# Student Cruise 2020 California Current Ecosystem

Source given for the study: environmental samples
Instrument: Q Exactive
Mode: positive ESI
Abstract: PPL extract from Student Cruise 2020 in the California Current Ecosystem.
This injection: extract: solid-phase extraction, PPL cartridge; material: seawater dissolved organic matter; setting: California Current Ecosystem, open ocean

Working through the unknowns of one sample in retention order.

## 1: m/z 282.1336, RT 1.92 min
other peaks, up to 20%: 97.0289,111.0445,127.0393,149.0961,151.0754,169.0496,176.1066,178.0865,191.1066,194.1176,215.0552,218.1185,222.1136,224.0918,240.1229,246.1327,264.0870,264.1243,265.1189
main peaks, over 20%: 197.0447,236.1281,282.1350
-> Tentatively CC(=O)CC(C)NC(Cc1ccc(O)c(O)c1)C(=O)O or a related isomer (C14H19NO5, [M+H]+). Estimated probability 0.70.
Peak formulas, by exact mass: 282.1350: precursor | 264.1243: C14H18NO4+ (loss of H2O) | 240.1229: C12H18NO4+ (loss of C2H2O) | 236.1281: C13H18NO3+ (loss of CH2O2) | 224.0918: C11H14NO4+ (loss of C3H6O) | 222.1136: C12H16NO3+ (loss of C2H4O2) | 218.1185: C13H16NO2+ (loss of CH2O2 + H2O) | 197.0447: C9H9O5+ (loss of C5H11N) | 194.1176: C11H16NO2+ (loss of C3H4O3) | 191.1066: C12H15O2+ (loss of C2H5NO3) | 178.0865: C10H12NO2+ | 176.1066: C11H14NO+ | 169.0496: C8H9O4+ | 151.0754: C9H11O2+ | 149.0961: C10H13O+ | 127.0393: C6H7O3+ | 111.0445: C6H7O2+ | 97.0289: C5H5O2+

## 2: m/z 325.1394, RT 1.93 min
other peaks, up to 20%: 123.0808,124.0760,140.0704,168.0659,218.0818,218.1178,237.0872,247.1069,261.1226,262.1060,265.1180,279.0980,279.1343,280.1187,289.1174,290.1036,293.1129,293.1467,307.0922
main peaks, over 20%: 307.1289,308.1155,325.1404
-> Likely formula C15H20N2O6 ([M+H]+, ion C15H21N2O6+). Estimated probability 0.86.
Peak formulas, by exact mass: 325.1404: precursor | 307.1289: C15H19N2O5+ (loss of H2O) | 290.1036: C15H16NO5+ (loss of H2O + NH3) | 280.1187: C14H18NO5+ (loss of CH3NO) | 279.1343: C14H19N2O4+ (loss of CH2O2) | 279.0980: C13H15N2O5+ (loss of C2H6O) | 237.0872: C11H13N2O4+ (loss of C4H8O2) | 218.1178: C13H16NO2+ | 218.0818: C12H12NO3+ | 168.0659: C8H10NO3+ | 140.0704: C7H10NO2+ | 124.0760: C7H10NO+

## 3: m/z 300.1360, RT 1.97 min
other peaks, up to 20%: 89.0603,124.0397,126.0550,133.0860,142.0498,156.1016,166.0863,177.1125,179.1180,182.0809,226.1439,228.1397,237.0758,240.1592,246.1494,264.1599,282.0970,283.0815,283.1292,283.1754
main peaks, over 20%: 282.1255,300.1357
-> Candidate ion formulas, none certain: C14H23NO4P+ 0.87; C15H23ClNO3+ 0.09. The first would be C14H22NO4P as [M+H]+. Neutral losses: H2O to 282.1255. Fragments with one fitting formula: 126.0550 C6H8NO2+, 124.0397 C6H6NO2+, 89.0603 C4H9O2+. Often a marker: 89.0603 (polyethylene glycol unit); isomers are possible.

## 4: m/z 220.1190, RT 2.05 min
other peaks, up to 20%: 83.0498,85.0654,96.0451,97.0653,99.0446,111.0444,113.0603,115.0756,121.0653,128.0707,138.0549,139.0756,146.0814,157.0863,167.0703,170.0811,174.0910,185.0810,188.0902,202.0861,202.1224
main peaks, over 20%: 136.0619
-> Tentative composition C9H18NO5+.

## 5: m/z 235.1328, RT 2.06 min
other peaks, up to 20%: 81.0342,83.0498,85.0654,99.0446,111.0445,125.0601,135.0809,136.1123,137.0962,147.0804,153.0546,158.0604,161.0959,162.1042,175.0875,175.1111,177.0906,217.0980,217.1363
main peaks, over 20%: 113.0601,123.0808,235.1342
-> Likely formula C14H18O3 ([M+H]+, ion C14H19O3+). Estimated probability 0.78.
Peak formulas, by exact mass: 235.1342: precursor | 161.0959: C11H13O+ (loss of C3H6O2) | 147.0804: C10H11O+ (loss of C4H8O2) | 125.0601: C7H9O2+ | 113.0601: C6H9O2+ | 111.0445: C6H7O2+ | 99.0446: C5H7O2+ | 81.0342: C5H5O+

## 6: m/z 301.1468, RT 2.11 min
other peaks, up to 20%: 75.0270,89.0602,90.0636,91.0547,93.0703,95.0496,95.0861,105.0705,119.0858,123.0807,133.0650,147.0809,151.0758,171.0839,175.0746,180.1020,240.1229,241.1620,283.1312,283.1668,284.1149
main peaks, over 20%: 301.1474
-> Possibly a dimer of the ion at 151.0758. Candidate ion formulas, none certain: C15H25O4S+ 0.51. The first would be C15H24O4S as [M+H]+. Assuming C15H25O4S+: fragments: 171.0839 C9H15OS+, 151.0758 C9H11O2+, 147.0809 C10H11O+, 133.0650 C9H9O+, 119.0858 C9H11+, 105.0705 C8H9+, 95.0861 C7H11+, 95.0496 C6H7O+, 93.0703 C7H9+, 91.0547 C7H7+, 75.0270 C3H7S+.

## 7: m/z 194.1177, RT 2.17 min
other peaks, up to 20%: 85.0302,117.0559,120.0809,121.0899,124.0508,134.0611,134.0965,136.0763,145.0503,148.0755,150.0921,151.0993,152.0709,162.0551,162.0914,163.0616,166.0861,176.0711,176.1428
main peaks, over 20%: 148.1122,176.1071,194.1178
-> Likely formula C11H15NO2 ([M+H]+, ion C11H16NO2+). Estimated probability 0.88.
Peak formulas, by exact mass: 194.1178: precursor | 176.1071: C11H14NO+ (loss of H2O) | 166.0861: C9H12NO2+ (loss of C2H4) | 162.0914: C10H12NO+ (loss of CH4O) | 148.1122: C10H14N+ (loss of CH2O2) | 148.0755: C9H10NO+ (loss of C2H6O) | 134.0965: C9H12N+ (loss of C2H4O2)

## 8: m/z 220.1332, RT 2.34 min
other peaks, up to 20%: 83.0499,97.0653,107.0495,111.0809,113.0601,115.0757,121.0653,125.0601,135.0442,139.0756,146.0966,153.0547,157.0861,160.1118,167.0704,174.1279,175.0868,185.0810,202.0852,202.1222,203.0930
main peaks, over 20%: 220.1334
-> The ion is C13H18NO2+.

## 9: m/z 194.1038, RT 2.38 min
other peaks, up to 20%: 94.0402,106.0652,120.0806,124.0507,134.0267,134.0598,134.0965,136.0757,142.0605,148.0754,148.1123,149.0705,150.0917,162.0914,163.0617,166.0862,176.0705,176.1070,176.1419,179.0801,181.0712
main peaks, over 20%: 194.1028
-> Tentative composition C8H12N5O+.

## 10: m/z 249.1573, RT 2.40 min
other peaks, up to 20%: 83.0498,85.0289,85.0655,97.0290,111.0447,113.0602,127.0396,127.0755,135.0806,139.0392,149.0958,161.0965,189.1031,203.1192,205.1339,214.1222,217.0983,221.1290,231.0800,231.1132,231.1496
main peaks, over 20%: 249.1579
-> The ion is C12H22N2NaO2+. Another ion of the same compound would help confirm this.

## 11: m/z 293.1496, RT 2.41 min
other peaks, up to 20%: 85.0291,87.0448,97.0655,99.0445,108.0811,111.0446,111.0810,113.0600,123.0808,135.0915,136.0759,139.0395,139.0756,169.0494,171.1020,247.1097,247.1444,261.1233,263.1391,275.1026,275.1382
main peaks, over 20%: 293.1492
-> Tentative composition C15H21N2O4+. Estimated probability 0.64.
Peak formulas, by exact mass: 293.1492: precursor | 263.1391: C14H19N2O3+ (loss of CH2O) | 261.1233: C14H17N2O3+ (loss of CH4O) | 247.1444: C14H19N2O2+ (loss of CH2O2) | 171.1020: C9H15O3+ | 169.0494: C8H9O4+ | 139.0756: C8H11O2+ | 139.0395: C7H7O3+ | 136.0759: C8H10NO+ | 113.0600: C6H9O2+ | 111.0810: C7H11O+ | 111.0446: C6H7O2+ | 108.0811: C7H10N+ | 99.0445: C5H7O2+ | 97.0655: C6H9O+ | 87.0448: C4H7O2+ | 85.0291: C4H5O2+

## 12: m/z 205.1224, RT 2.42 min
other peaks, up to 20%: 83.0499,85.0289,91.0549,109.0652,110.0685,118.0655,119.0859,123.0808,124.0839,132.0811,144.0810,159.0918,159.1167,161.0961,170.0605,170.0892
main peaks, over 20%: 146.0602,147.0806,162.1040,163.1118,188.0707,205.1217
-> Likely formula C13H16O2 ([M+H]+, ion C13H17O2+). Estimated probability 0.78.
Candidates for C13H16O2 [M+H]+, with the chance of each: CC(=O)C=C=C1C(C)=CC(=O)CC1(C)C, p=0.13 | something else, p=0.87
Peak formulas, by exact mass: 205.1217: precursor | 163.1118: C11H15O+ (loss of C2H2O) | 162.1040: C11H14O+• | 161.0961: C11H13O+ (loss of C2H4O) | 147.0806: C10H11O+ (loss of C3H6O) | 119.0859: C9H11+ (loss of C4H6O2) | 109.0652: C7H9O+ (loss of C6H8O)

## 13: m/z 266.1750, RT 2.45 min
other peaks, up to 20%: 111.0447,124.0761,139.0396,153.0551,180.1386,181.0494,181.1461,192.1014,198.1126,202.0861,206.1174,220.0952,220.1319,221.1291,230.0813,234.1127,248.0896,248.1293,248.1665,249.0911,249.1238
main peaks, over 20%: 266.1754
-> Likely formula C15H23NO3 ([M+H]+, ion C15H24NO3+). A better scan would help confirm this. Estimated probability 0.78.
Candidates for C15H23NO3 [M+H]+, with the chance of each: Etilefrine pivalate, CCNCC(O)c1cccc(OC(=O)C(C)(C)C)c1, p=0.19 | COCCCN1CC(C)(C)Oc2ccc(CO)cc21, p=0.04 | something else, p=0.77
Peak formulas, by exact mass: 266.1754: precursor | 206.1174: C12H16NO2+ (loss of C3H8O) | 198.1126: C10H16NO3+ (loss of C5H8) | 180.1386: C11H18NO+ (loss of C4H6O2) | 153.0551: C8H9O3+ | 139.0396: C7H7O3+ | 124.0761: C7H10NO+ | 111.0447: C6H7O2+

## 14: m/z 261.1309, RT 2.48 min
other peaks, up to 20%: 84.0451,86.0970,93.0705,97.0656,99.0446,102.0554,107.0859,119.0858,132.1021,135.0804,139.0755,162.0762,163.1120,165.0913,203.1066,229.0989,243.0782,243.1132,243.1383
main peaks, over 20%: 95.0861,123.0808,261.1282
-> Fragments with one fitting formula: 163.1120 C11H15O+, 132.1021 C6H14NO2+, 119.0858 C9H11+, 107.0859 C8H11+, 102.0554 C4H8NO2+, 95.0861 C7H11+, 93.0705 C7H9+, 86.0970 C5H12N+. Often a marker: 86.0970 (leucine or isoleucine immonium); isomers are possible.

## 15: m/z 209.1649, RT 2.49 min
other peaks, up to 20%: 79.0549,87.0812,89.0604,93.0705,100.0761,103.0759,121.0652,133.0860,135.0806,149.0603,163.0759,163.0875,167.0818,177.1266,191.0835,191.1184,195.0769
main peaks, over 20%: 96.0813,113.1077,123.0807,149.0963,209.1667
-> Tentative composition C12H21N2O+. Estimated probability 0.88.
Peak formulas, by exact mass: 209.1667: precursor | 149.0963: C10H13O+ (loss of C2H8N2) | 121.0652: C8H9O+ (loss of C4H12N2) | 113.1077: C6H13N2+ (loss of C6H8O) | 96.0813: C6H10N+ | 93.0705: C7H9+ | 87.0812: C5H11O+ | 79.0549: C6H7+
